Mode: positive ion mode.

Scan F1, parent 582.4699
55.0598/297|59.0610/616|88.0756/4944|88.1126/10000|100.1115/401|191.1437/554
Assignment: By mass alone: 88.1126 C5H14N+, 88.0756 C4H10NO+. Candidate ion formulas, none certain: C34H64NO6+ (84% of fragment height). Retention time: 4.8 min.

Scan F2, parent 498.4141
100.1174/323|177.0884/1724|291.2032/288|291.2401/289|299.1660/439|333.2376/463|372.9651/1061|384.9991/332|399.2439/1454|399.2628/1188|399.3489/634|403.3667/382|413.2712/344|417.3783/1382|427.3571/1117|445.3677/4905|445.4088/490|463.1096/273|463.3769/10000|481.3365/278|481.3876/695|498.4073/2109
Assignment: Neutral losses: H2O + NH3 to 463.3769. Candidate ion formulas, none certain: C29H56NO5+ (49% of fragment height). If C29H56NO5+: fragment formulas: 481.3876 C29H53O5+, 463.3769 C29H51O4+, 445.3677 C29H49O3+, 427.3571 C29H47O2+, 399.3489 C24H47O4+. Retention time: 3.4 min.

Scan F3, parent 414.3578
83.0847/1152 (C6H11+)|88.0771/1285|88.1127/10000|100.1125/2568|102.1306/1118|151.0717/1326|165.0877/778|175.1432/662|183.1065/641|221.1568/705|301.1366/1782|302.1447/2862|315.3040/2478 (C23H39+ loss of CH9NO4)|317.3234/844|333.3128/3893|335.3240/3762|343.2945/756|351.3281/3998 (C23H43O2+ loss of CH5NO2)|361.3130/5379|379.3203/6694 (C24H43O3+ loss of H2O + NH3)|397.3309/6927 (C24H45O4+ loss of NH3)|414.3605/9835 (precursor)
Assignment: Ion formula C24H48NO4+; adduct and structure open. A better scan would help confirm this. Retention time: 3.6 min.

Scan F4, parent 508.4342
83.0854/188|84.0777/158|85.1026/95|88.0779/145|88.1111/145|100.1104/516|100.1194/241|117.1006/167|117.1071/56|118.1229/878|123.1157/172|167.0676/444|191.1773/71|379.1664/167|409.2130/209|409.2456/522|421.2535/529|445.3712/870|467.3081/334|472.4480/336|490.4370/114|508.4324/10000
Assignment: By mass alone: 118.1229 C6H16NO+, 88.1111 C5H14N+, 83.0854 C6H11+. Retention time: 3.7 min.

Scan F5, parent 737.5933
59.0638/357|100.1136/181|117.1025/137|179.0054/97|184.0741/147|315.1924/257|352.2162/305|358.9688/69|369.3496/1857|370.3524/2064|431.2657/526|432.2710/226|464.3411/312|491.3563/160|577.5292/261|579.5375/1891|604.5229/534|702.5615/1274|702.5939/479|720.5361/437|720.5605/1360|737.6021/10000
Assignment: Neutral losses: H2O + NH3 to 702.5615. By mass alone: 117.1025 C5H13N2O+. Retention time: 8.0 min.

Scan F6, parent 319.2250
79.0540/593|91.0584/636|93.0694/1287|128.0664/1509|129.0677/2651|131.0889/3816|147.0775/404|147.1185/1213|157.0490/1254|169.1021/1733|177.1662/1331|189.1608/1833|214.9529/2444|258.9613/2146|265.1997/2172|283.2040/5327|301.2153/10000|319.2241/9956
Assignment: Neutral losses: H2O to 301.2153, 2 H2O to 283.2040. By mass alone: 93.0694 C7H9+, 79.0540 C6H7+. Retention time: 8.4 min.

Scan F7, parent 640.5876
339.2865/1831|341.3029/2103|605.5474/10000 (C39H73O4+ loss of H2O + NH3)|623.5550/291|640.5826/2185 (precursor)
Assignment: Ion formula probably C39H78NO5+. Another ion of the same compound would help confirm this. Retention time: 8.5 min.

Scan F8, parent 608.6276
240.2689/214 (C16H34N+)|268.3014/1825 (C18H38N+)|286.3095/190 (C18H40NO+)|340.3579/493 (C22H46NO+)|368.3856/66|590.6180/2891|591.6119/687 (C40H79O2+ loss of NH3)|608.6303/10000 (precursor)
Assignment: Likely formula C40H81NO2 ([M+H]+, ion C40H82NO2+). Retention time: 8.9 min.
Candidates for C40H81NO2 [M+H]+, with the chance of each: N-[(2S,3R)-3-hydroxyoctadecan-2-yl]docosanamide, CCCCCCCCCCCCCCCCCCCCCC(=O)NC(C)C(O)CCCCCCCCCCCCCCC: 0.30; CCCCCCCCCCCCCCCCCCCCCC(=O)NC(CO)CCCCCCCCCCCCCCCC (in silico): 0.05; other: 0.65

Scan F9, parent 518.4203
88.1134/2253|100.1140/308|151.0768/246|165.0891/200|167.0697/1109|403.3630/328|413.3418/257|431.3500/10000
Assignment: Candidate ion formulas, none certain: C32H56NO4+ (48% of fragment height). If C32H56NO4+: assigned ions: 431.3500 C28H47O3+, 167.0697 C9H11O3+. Retention time: 5.3 min.

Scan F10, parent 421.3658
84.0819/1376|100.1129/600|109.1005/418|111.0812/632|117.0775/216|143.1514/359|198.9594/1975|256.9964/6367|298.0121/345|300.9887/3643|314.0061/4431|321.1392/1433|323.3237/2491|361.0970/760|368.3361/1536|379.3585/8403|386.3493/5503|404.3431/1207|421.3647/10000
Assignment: Neutral losses: C2H2O to 379.3585. By mass alone: 111.0812 C7H11O+, 100.1129 C6H14N+. Retention time: 4.4 min.

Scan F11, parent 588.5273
55.0595/161|83.0857/247 (C6H11+)|83.0946/148|100.1125/4233 (C6H14N+)|236.2365/250|369.3482/209|553.4919/1149|588.5294/10000 (precursor)
Assignment: Tentatively the lipid Cer 36:1;O2 (C36H71NO3, [M+Na]+). Another ion of the same compound would help confirm this. Retention time: 7.5 min.

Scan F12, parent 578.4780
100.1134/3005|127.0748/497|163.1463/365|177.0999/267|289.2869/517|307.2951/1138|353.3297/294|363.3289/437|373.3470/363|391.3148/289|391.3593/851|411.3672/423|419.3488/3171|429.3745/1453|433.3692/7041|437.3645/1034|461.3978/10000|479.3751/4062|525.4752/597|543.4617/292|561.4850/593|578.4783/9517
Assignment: Candidate ion formulas, none certain: C35H64NO5+ (62% of fragment height). If C35H64NO5+: fragments: 479.3751 C29H51O5+, 461.3978 C30H53O3+, 437.3645 C27H49O4+, 433.3692 C28H49O3+, 429.3745 C29H49O2+, 391.3593 C26H47O2+, 127.0748 C7H11O2+. Retention time: 5.4 min.

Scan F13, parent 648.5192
217.1995/244|257.2095/442|285.2397/452|285.2469/538|313.2775/927|335.2603/403|336.2366/303|337.2745/9121 (C21H37O3+)|339.2889/2443 (C21H39O3+)|339.3098/304|364.2498/210|379.2919/483|613.4799/10000 (C39H65O5+ loss of H2O + NH3)|631.4764/2532|631.4950/811 (C39H67O6+ loss of NH3)|631.5164/415
Assignment: Ion formula probably C39H70NO6+. Retention time: 6.4 min.

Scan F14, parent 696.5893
100.1153/117|123.1163/104|135.1146/145|142.1252/130|147.1228/133|161.1300/119|184.0741/123|203.1791/100|214.1404/91|219.2054/93|328.2505/127|367.3322/150|369.3504/3284 (C27H45+)|408.2678/95|579.5290/508|581.5409/4478|661.5555/471 (C45H73O3+ loss of H2O + NH3)|678.6450/305|679.4284/305|679.5543/122|696.5878/10000 (precursor)
Assignment: Ion formula probably C45H78NO4+. Retention time: 8.0 min.

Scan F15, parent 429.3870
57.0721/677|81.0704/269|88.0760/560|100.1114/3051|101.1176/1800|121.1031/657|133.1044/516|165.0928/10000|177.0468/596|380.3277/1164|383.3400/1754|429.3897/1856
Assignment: By mass alone: 100.1114 C6H14N+, 88.0760 C4H10NO+. Retention time: 3.2 min.

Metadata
Run type: pooled QC
Method: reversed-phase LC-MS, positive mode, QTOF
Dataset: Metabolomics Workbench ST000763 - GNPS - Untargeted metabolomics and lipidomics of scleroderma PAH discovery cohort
Keywords: Metabolomics Workbench, ST000763, MS analysis
MassIVE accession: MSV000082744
